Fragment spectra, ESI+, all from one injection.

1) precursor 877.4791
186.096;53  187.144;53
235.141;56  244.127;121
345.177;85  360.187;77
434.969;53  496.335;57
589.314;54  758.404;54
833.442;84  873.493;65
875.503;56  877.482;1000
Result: Best ion formula, uncertain: C43H66N8NaO10+. This ion alone may not settle the call. Elutes at 4.2 min.
Assigned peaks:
- 877.482 C43H66N8NaO10+ precursor
- 833.442 C42H62N6NaO10+ (CH4N2 lost)

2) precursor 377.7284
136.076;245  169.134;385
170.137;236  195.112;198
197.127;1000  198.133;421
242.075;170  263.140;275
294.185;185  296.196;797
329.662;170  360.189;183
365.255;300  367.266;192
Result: Low-mass fragments fit 169.134 C9H17N2O+, 136.076 C8H10NO+. Possible markers: 136.076 (tyrosine immonium). No formula scored well. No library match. Elutes at 4.2 min.

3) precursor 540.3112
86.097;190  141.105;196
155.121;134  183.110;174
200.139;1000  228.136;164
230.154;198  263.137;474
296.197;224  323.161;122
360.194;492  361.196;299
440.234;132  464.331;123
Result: Low-mass fragments fit 86.097 C5H12N+. Possible markers: 86.097 (leucine or isoleucine immonium). No formula scored well. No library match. Elutes at 4.5 min.

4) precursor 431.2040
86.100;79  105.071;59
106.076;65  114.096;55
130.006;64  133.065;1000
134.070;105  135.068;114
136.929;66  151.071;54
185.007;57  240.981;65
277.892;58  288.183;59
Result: Best ion formula, uncertain: C24H31O7+. A better scan would help confirm this. Elutes at 5.8 min.
Assigned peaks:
- 185.007 C7H5O6+
- 133.065 C9H9O+
- 105.071 C8H9+

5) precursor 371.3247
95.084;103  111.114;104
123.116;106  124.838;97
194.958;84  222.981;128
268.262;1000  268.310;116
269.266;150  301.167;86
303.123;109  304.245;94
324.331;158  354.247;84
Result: Best ion formula, uncertain: C21H43N2O3+. Elutes at 6.1 min.
Assigned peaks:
- 268.262 C17H34NO+
- 123.116 C9H15+
- 95.084 C7H11+

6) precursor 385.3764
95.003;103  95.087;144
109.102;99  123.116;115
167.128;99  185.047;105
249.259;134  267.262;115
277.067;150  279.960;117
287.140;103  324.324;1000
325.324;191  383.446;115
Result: Best ion formula, uncertain: C23H49N2O2+. A better scan would help confirm this. Elutes at 7.7 min.

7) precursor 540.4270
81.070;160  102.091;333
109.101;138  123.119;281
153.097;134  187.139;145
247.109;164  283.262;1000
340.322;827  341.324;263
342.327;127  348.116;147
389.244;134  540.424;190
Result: Best ion formula, uncertain: C31H58NO6+. A better scan would help confirm this. Elutes at 7.8 min.
Assigned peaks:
- 540.424 C31H58NO6+ precursor
- 340.322 C21H42NO2+
- 283.262 C18H35O2+
- 109.101 C8H13+
- 102.091 C5H12NO+
- 81.070 C6H9+

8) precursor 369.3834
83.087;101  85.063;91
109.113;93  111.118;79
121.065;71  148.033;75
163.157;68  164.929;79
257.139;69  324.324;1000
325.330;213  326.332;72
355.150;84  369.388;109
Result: Ion C23H49N2O+, likely [M+H]+ of C23H48N2O; structure open. Elutes at 8.0 min.
Structure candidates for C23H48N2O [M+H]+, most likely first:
- Stearamidopropyl dimethylamine, CCCCCCCCCCCCCCCCCC(=O)NCCCN(C)C (0.47)
- N-[3-(dimethylamino)propyl]-16-methylheptadecanamide, CC(C)CCCCCCCCCCCCCCC(=O)NCCCN(C)C (0.09)
- not listed (0.44)
Assigned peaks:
- 324.324 C21H42NO+ (C2H7N lost)
- 111.118 C8H15+

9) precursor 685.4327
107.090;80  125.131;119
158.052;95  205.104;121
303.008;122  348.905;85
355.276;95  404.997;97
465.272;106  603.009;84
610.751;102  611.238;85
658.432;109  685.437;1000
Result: The ion is C42H63NaO4P+. This ion alone may not settle the call. Elutes at 8.0 min.

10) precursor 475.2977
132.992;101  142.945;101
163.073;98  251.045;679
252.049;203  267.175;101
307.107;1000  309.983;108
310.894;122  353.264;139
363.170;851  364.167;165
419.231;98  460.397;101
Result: Best ion formula, uncertain: C28H44O4P+. Elutes at 8.5 min.
Structure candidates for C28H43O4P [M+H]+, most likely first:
- CC(C)(C)CC(C)(C)c1ccc(OP(=O)(O)Oc2ccc(C(C)(C)CC(C)(C)C)cc2)cc1 (0.15)
- bis(2,4-ditert-butylphenyl) hydrogen phosphate, CC(C)(C)c1ccc(OP(=O)(O)Oc2ccc(C(C)(C)C)cc2C(C)(C)C)c(C(C)(C)C)c1 (0.05)
- not listed (0.80)
Assigned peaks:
- 419.231 C24H36O4P+ (C4H8 lost)
- 363.170 C20H28O4P+
- 307.107 C16H20O4P+
- 267.175 C19H23O+
- 251.045 C12H12O4P+

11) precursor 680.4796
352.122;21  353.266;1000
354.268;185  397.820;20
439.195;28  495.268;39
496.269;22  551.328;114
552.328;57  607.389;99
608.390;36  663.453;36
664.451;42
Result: Best ion formula, uncertain: C42H67NO4P+. Elutes at 8.5 min.

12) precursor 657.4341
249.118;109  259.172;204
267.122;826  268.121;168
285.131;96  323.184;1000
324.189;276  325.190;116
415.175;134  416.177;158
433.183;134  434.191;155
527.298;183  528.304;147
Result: Ion C39H61O8+, likely [M+H]+ of C39H60O8; structure open. A better scan would help confirm this. Elutes at 8.5 min.
Structure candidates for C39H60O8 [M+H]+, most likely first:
- CC(C)(C)c1cc(CCC(=O)OCC(CO)(CO)COC(=O)CCc2cc(C(C)(C)C)c(O)c(C(C)(C)C)c2)cc(C(C)(C)C)c1O (0.24)
- CC(C)(C)c1cc(CCC(=O)OCC(C)(COC(=O)CCc2cc(C(C)(C)C)c(O)c(C(C)(C)C)c2)C(O)O)cc(C(C)(C)C)c1O (0.07)
- CC(C)(C)c1cc(CCC(=O)OCOCCCOCOC(=O)CCc2cc(C(C)(C)C)c(O)c(C(C)(C)C)c2)cc(C(C)(C)C)c1O (0.03)
- not listed (0.66)
Assigned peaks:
- 527.298 C31H43O7+
- 433.183 C23H29O8+
- 415.175 C23H27O7+
- 323.184 C18H27O5+
- 285.131 C14H21O6+
- 267.122 C14H19O5+

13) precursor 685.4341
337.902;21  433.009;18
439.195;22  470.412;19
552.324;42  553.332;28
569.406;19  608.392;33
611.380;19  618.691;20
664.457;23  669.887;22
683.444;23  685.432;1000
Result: The ion is C42H63NaO4P+. This ion alone may not settle the call. Elutes at 8.8 min.

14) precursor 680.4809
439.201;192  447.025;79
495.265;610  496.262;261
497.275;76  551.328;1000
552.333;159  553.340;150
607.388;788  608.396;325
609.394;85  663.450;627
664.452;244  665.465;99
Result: Best ion formula, uncertain: C42H67NO4P+. Class: Organic phosphoric acids and derivatives. Elutes at 8.9 min.
Assigned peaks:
- 663.450 C42H64O4P+ (NH3 lost)
- 607.388 C38H56O4P+ (C4H11N lost)
- 553.340 C34H50O4P+
- 551.328 C34H48O4P+
- 496.262 C29H39NO4P+
- 495.265 C30H40O4P+
- 439.201 C26H32O4P+

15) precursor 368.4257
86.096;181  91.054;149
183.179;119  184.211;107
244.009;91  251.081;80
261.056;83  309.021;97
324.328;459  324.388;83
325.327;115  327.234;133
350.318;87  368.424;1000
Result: Best ion formula, uncertain: C25H54N+. A better scan would help confirm this. Elutes at 8.9 min.

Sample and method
Source: Pseudomonas aeruginosa
MS platform: maXis
Preparation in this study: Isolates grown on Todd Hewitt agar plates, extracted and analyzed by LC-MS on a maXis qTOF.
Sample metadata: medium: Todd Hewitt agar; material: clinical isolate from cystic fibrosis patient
Data set: CF Strains Todd Hewitt Agar
Keywords: Cystic fibrosis, bacterial isolates
